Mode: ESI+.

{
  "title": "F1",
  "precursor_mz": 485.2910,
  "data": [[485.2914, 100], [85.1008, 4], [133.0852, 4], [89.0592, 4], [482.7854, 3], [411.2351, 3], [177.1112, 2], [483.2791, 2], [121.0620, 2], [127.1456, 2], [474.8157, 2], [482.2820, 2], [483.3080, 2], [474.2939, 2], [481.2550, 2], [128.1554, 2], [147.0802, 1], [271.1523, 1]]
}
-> By mass alone: 89.0592 C4H9O2+, 85.1008 C6H13+. It comes off at 6.2 min.

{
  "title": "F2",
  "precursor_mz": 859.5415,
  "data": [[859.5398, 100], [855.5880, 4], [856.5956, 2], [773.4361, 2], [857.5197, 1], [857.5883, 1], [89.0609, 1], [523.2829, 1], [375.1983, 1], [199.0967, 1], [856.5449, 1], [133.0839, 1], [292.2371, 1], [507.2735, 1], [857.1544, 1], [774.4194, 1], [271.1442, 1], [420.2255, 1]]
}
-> Tentative composition C43H80NaO15+. A better scan would help confirm this. It comes off at 6.2 min.

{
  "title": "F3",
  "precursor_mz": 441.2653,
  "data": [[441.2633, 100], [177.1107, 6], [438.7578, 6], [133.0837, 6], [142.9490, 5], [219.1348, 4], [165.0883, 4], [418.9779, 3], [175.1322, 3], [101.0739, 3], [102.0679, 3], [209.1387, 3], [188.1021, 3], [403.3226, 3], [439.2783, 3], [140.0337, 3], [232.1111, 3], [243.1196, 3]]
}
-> Tentative composition C27H37O5+. Possibly formed in the source. It comes off at 6.3 min.

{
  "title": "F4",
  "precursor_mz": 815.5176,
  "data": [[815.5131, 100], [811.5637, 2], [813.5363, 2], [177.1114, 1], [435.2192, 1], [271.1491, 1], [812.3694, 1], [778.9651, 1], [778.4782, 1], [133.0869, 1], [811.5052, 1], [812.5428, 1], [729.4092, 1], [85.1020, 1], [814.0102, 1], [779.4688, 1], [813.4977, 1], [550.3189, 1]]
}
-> Tentative composition C41H76NaO14+. Another ion of the same compound would help confirm this. It comes off at 6.3 min.

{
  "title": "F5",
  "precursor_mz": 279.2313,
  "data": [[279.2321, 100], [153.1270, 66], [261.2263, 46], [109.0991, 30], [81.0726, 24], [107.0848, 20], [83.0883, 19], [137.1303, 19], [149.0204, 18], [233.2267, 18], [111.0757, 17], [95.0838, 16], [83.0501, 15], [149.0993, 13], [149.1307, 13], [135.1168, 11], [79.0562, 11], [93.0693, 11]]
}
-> Ion formula C18H31O2+; adduct and structure open. A better scan would help confirm this. It comes off at 6.3 min.

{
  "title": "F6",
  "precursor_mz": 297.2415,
  "data": [[279.2312, 100, "C18H31O2+ loss of H2O"], [153.1282, 41], [261.2210, 22, "C18H29O+ loss of 2 H2O"], [251.2357, 19, "C17H31O+ loss of CH2O2"], [280.2337, 17], [135.1163, 12, "C10H15+ loss of C8H18O3"], [233.2276, 11], [243.2104, 11, "C18H27+ loss of 3 H2O"], [183.1395, 10], [95.0851, 10, "C7H11+"], [97.0640, 9, "C6H9O+"], [297.2411, 8, "C18H33O3+ precursor"], [107.0834, 7], [83.0861, 7, "C6H11+"], [81.0695, 6, "C6H9+"], [154.1261, 6], [149.1321, 6, "C11H17+ loss of C7H16O3"], [181.1565, 6]]
}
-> Likely formula C18H32O3 ([M+H]+, ion C18H33O3+). It comes off at 6.3 min.

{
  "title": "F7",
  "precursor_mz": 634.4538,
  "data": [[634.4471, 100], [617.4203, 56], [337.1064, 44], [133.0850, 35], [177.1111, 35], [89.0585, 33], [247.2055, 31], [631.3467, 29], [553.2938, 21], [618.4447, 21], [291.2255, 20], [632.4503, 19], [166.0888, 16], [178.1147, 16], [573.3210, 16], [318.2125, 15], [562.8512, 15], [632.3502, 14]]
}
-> Unassigned. It comes off at 6.3 min.

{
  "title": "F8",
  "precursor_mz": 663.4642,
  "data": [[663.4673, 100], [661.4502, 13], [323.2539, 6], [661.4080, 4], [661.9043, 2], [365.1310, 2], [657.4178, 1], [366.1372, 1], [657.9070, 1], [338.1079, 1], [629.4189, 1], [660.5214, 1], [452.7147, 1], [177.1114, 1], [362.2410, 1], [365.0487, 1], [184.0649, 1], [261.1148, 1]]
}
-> Tentative composition C33H68NaO11+. Another ion of the same compound would help confirm this. It comes off at 6.4 min.

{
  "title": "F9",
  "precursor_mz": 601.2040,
  "data": [[601.2047, 100, "C32H34NaO10+ precursor"], [479.1695, 6], [381.0931, 5, "C19H18NaO7+"], [233.0773, 5, "C11H14NaO4+"], [480.1736, 2], [283.2629, 2], [382.0946, 1], [133.0846, 1], [89.0574, 1], [409.1165, 1], [149.0619, 1], [163.0727, 1, "C8H12NaO2+"], [234.0790, 1], [177.1133, 1], [365.1338, 1], [150.0635, 1], [591.3705, 1]]
}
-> Tentative composition C32H34NaO10+. A better scan would help confirm this. It comes off at 6.4 min.

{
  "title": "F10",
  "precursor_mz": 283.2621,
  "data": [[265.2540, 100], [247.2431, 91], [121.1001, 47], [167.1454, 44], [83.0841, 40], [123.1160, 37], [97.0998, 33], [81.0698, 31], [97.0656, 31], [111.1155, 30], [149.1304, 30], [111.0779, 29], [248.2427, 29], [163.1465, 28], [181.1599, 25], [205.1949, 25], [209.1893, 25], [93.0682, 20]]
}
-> Ion formula C18H35O2+; adduct and structure open. A better scan would help confirm this. It comes off at 6.4 min.

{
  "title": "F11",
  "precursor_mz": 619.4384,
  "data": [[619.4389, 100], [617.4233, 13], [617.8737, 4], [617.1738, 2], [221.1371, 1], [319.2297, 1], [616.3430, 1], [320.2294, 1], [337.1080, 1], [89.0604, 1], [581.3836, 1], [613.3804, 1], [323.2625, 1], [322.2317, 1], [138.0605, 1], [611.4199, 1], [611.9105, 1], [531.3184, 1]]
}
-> Tentative composition C31H64NaO10+. Another ion of the same compound would help confirm this. It comes off at 6.4 min.

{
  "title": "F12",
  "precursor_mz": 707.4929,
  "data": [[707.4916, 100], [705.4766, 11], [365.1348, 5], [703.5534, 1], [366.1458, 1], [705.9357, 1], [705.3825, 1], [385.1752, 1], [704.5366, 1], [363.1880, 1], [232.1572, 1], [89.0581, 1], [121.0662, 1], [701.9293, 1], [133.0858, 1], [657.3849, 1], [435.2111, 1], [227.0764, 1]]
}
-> Tentative composition C35H72NaO12+. Another ion of the same compound would help confirm this. It comes off at 6.4 min.

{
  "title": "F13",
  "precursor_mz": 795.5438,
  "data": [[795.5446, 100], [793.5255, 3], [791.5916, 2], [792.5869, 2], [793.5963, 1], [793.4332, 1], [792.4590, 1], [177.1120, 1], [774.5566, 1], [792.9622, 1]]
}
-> Tentative composition C39H80NaO14+. Another ion of the same compound would help confirm this. It comes off at 6.4 min.

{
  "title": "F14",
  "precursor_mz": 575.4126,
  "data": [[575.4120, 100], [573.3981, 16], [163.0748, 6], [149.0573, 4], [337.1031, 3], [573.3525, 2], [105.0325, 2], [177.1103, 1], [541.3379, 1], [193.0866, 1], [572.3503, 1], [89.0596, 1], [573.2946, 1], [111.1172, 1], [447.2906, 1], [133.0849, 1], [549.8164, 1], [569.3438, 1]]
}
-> Ion formula C29H60NaO9+; adduct and structure open. Another ion of the same compound would help confirm this. It comes off at 6.4 min.

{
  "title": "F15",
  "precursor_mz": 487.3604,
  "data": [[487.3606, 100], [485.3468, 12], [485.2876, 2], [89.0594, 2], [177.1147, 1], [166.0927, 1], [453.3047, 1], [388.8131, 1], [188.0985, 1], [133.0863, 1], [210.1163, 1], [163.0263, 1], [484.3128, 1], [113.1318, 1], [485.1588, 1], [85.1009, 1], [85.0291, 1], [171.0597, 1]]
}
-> Tentative composition C25H52NaO7+. Another ion of the same compound would help confirm this. It comes off at 6.4 min.

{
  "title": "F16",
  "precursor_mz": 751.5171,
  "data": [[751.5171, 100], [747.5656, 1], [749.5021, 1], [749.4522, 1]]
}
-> Tentative composition C37H76NaO13+. Another ion of the same compound would help confirm this. It comes off at 6.4 min.

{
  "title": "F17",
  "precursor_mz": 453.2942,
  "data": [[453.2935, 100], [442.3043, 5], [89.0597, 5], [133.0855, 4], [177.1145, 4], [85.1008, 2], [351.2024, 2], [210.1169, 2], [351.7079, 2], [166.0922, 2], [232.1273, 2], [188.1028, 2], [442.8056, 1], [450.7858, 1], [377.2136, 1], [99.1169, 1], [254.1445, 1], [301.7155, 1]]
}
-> By mass alone: 99.1169 C7H15+, 89.0597 C4H9O2+, 85.1008 C6H13+. It comes off at 6.5 min.

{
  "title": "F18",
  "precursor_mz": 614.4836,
  "data": [[614.4819, 100, "C31H68NO10+ precursor"], [597.4548, 25, "C31H65O10+ loss of NH3"], [89.0595, 15, "C4H9O2+"], [133.0852, 15, "C6H13O3+"], [177.1115, 10, "C8H17O4+"], [598.4583, 8], [415.2505, 6], [85.1014, 3, "C6H13+"], [99.1187, 3], [315.2805, 2], [597.3886, 2], [611.3761, 2], [183.2091, 2], [221.1388, 2, "C10H21O5+"], [309.1832, 2], [416.2467, 2, "C17H38NO10+ loss of C14H30"], [87.0438, 2, "C4H7O2+"], [371.2276, 1, "C16H35O9+"]]
}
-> Tentatively CCCCCCCCCCCCCOCCOCCOCCOCCOCCOCCOCCOCCOCCO or a related isomer (C31H64O10, [M+NH4]+). Likely class: Organooxygen compounds. It comes off at 6.5 min.
Chance of each structure for C31H64O10 [M+NH4]+: CCCCCCCCCCCCCOCCOCCOCCOCCOCCOCCOCCOCCOCCO: 0.37; CC(C)CCCCCCCCCCOCCOCCOCCOCCOCCOCCOCCOCCOCCO: 0.06; CCCCCCCCCCC(C)COCCOCCOCCOCCOCCOCCOCCOCCOCCO: 0.04; something else: 0.53

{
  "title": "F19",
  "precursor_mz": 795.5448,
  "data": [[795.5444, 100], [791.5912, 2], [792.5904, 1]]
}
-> Tentative composition C39H80NaO14+. Another ion of the same compound would help confirm this. It comes off at 6.6 min.

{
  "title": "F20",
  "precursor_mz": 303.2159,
  "data": [[89.0233, 100, "C3H5O3+"], [145.0857, 91, "C7H13O3+ loss of C9H18O2"], [201.1479, 17, "C11H21O3+ loss of C5H10O2"], [146.0888, 9], [219.1602, 3]]
}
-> Likely dibutyl 2-butoxybutanedioate, CCCCOC(=O)CC(OCCCC)C(=O)OCCCC (C16H30O5, [M+H]+). It comes off at 6.6 min.
Chance of each structure for C16H30O5 [M+H]+: dibutyl 2-butoxybutanedioate, CCCCOC(=O)CC(OCCCC)C(=O)OCCCC: 0.72; bis(2-methylpropyl) 2-(2-methylpropoxy)butanedioate, CC(C)COC(=O)CC(OCC(C)C)C(=O)OCC(C)C: 0.03; something else: 0.25

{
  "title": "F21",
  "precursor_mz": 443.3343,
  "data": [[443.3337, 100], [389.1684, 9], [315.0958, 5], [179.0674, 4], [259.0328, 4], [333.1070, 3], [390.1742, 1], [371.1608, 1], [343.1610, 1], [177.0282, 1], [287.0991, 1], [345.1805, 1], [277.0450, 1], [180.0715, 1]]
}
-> Tentative composition C23H48NaO6+. Another ion of the same compound would help confirm this. It comes off at 6.6 min.

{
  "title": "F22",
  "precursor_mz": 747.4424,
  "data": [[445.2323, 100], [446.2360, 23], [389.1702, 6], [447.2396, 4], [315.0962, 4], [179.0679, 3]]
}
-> Ranked ion formulas (unconfirmed): C40H63N2O11+ (score 0.09, explains 93%). It comes off at 6.6 min.

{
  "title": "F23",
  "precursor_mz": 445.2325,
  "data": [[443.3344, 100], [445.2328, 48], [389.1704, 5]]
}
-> Tentative composition C20H39NaO7P+. Much of the strong signal is not assigned to this ion. It comes off at 6.6 min.

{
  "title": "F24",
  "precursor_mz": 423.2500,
  "data": [[180.9893, 100, "C4H6O6P+"], [152.9947, 35, "C3H6O5P+"], [237.0518, 29, "C8H14O6P+ loss of C12H26O"], [423.2524, 24, "C20H40O7P+ precursor"], [162.9790, 22, "C4H4O5P+"], [198.9990, 22, "C4H8O7P+"], [367.1882, 21, "C16H32O7P+ loss of C4H8"], [293.1139, 19, "C12H22O6P+ loss of C8H18O"], [311.1265, 14, "C12H24O7P+ loss of C8H16"], [134.9834, 14, "C3H4O4P+"], [349.1765, 10, "C16H30O6P+ loss of C4H10O"], [239.1486, 6], [421.3531, 6], [133.0855, 6, "C6H13O3+"], [89.0604, 4, "C4H9O2+"], [181.9913, 4], [255.0651, 3]]
}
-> Likely dibutyl 2-dibutoxyphosphorylbutanedioate, CCCCOC(=O)CC(C(=O)OCCCC)P(=O)(OCCCC)OCCCC (C20H39O7P, [M+H]+). It comes off at 6.7 min.
Chance of each structure for C20H39O7P [M+H]+: dibutyl 2-dibutoxyphosphorylbutanedioate, CCCCOC(=O)CC(C(=O)OCCCC)P(=O)(OCCCC)OCCCC: 0.76; something else: 0.24

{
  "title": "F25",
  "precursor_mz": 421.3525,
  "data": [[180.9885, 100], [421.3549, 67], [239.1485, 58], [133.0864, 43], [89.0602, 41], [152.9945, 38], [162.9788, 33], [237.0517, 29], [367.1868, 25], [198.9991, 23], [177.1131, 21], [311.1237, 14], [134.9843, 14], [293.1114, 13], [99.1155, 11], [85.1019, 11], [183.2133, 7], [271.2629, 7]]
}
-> By mass alone: 133.0864 C6H13O3+, 89.0602 C4H9O2+, 85.1019 C6H13+. It comes off at 6.7 min.

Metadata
Organism: Homo sapiens
Acquired on: maXis
Material: feces
Study: Danone fermentation study
Keywords: fecal, fermentation, fermented foods
